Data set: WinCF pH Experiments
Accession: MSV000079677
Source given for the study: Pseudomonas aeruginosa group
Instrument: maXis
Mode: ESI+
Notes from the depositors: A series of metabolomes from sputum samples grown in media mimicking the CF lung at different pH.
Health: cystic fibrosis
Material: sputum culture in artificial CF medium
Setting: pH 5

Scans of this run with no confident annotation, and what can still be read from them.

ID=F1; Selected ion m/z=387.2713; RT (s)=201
	205.1306 : 100 <C10H18N2NaO+>
	178.1185 : 38
	206.1330 : 22
	285.1128 : 11
	83.0612 : 11 <C4H7N2+>
	129.0679 : 10
	102.0540 : 10 <C4H8NO2+>
	235.1504 : 10
	278.1704 : 10
	187.1154 : 9 <C5H16N4NaO2+>
	208.9537 : 9
	212.9087 : 9
	303.1475 : 9
	360.1905 : 9
-> Ion formula C20H36N4NaO2+; adduct and structure open. This scan alone may not settle the call.

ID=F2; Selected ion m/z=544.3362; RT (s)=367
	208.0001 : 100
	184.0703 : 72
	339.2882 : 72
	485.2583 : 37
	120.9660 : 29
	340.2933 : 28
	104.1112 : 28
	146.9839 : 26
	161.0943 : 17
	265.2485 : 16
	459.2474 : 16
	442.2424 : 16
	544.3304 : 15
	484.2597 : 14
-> Tentative composition C28H51NO7P+. This scan alone may not settle the call.

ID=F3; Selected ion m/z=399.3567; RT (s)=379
	296.2939 : 100 <C19H38NO+>
	297.2924 : 36
	239.2352 : 15 <C16H31O+>
	296.3486 : 10
	298.3012 : 10
	248.8947 : 9
	193.1568 : 9
	293.1837 : 8
	109.1010 : 8 <C8H13+>
	162.9439 : 8
	298.9090 : 7
	95.0830 : 7
	130.0476 : 7
	303.1026 : 7
-> Likely formula C23H46N2O3 ([M+H]+, ion C23H47N2O3+). Likely class: Carboxylic acids and derivatives.
Chance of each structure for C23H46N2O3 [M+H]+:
pendecamaine, CCCCCCCCCCCCCCCC(=O)NCCC[N+](C)(C)CC(=O)[O-] (0.49)
something else (0.51)

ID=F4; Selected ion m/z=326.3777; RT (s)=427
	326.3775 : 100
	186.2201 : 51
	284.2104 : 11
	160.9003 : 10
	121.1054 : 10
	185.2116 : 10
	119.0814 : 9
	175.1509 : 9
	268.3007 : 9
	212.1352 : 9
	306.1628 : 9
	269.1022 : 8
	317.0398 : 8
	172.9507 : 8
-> Tentative composition C22H48N+.

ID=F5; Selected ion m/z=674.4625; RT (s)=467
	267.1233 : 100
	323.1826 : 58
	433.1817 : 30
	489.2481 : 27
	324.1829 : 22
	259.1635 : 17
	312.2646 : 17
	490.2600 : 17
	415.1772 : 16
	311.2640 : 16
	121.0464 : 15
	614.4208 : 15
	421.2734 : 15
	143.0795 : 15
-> Tentative composition C39H64NO8+. This scan alone may not settle the call.

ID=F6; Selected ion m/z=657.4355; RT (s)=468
	323.1832 : 100 <C18H27O5+>
	267.1221 : 93 <C14H19O5+>
	415.1727 : 40 <C23H27O7+>
	324.1840 : 39
	471.2364 : 21 <C27H35O7+>
	528.2968 : 20
	637.2950 : 19
	433.1820 : 18
	527.3005 : 18 <C31H43O7+>
	416.1771 : 17
	268.1275 : 16
	581.2347 : 15
	379.2435 : 14
	219.1718 : 14
-> Tentative composition C39H61O8+. This ion alone may not settle the call.

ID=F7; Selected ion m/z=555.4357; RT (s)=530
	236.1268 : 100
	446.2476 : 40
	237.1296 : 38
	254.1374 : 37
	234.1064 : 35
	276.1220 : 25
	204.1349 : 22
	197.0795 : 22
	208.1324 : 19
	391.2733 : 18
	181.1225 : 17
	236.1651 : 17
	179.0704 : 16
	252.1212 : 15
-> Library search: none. Formula: undetermined.

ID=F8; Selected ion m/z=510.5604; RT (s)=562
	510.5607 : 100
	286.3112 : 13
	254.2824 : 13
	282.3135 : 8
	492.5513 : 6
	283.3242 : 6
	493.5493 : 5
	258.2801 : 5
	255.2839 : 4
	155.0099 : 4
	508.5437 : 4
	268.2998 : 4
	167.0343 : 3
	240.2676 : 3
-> Tentative composition C34H72NO+.
